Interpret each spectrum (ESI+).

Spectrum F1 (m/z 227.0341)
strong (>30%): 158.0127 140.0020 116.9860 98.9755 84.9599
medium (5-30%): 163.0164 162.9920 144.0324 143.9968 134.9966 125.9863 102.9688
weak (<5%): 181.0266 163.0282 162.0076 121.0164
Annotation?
Likely calcium adduct ion: CaC7H11N2O4+. tR 0.7 min.

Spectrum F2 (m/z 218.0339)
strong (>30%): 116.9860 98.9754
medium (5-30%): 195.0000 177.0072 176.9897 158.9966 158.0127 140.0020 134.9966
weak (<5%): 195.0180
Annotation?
Likely inorganic or metal-containing ion. tR 0.7 min.

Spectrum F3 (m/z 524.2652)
strong (>30%): 524.2653 [C23H38N7O5S+ precursor] 271.1227 120.0809 [C8H10N+] 104.0530 [C4H10NS+] 70.0655 [C4H8N+] 56.0501 [C3H6N+]
medium (5-30%): 376.1981 [C18H26N5O4+] 288.1503 274.9752 259.1547 [C13H23O5+] 237.1233 [C12H17N2O3+] 229.1006 223.1187 [C10H15N4O2+] 138.0661 [C6H8N3O+] 117.0373 [C5H9OS+] 115.0869 [C5H11N2O+] 113.0711 [C5H9N2O+] 89.0598
Best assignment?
Tentatively Met-Arg-Phe-Ala acetate salt, CSCCC(N)C(=O)NC(CCCN=C(N)N)C(=O)NC(Cc1ccccc1)C(=O)NC(C)C(=O)O or a related isomer (C23H37N7O5S, [M+H]+). tR 0.7 min.
Structure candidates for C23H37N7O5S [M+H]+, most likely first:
- Met-Arg-Phe-Ala acetate salt, CSCCC(N)C(=O)NC(CCCN=C(N)N)C(=O)NC(Cc1ccccc1)C(=O)NC(C)C(=O)O, p=0.24
- none of these, p=0.76

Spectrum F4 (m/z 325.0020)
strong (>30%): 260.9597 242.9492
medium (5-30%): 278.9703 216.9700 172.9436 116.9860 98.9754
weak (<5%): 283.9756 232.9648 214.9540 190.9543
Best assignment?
Likely inorganic or metal-containing ion. tR 0.7 min.

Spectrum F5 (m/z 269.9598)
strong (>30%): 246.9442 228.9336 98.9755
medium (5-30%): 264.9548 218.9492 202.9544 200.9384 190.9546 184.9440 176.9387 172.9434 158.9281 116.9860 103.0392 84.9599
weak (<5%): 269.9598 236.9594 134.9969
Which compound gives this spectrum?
Likely inorganic or metal-containing ion. tR 0.7 min.

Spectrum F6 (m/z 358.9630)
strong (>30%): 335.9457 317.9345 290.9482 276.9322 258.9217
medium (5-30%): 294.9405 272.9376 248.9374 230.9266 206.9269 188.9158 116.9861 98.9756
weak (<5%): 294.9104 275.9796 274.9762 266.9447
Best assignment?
Likely inorganic or metal-containing ion. tR 0.7 min.

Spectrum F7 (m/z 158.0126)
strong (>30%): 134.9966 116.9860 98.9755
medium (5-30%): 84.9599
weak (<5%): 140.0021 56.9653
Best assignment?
Likely calcium adduct ion: CaC4H8NO3+. tR 0.7 min.

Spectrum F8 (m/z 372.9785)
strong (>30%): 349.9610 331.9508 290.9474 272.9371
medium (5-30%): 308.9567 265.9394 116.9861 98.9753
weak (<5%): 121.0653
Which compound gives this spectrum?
Likely inorganic or metal-containing ion. tR 0.7 min.

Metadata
Acquired on: Q Exactive
Study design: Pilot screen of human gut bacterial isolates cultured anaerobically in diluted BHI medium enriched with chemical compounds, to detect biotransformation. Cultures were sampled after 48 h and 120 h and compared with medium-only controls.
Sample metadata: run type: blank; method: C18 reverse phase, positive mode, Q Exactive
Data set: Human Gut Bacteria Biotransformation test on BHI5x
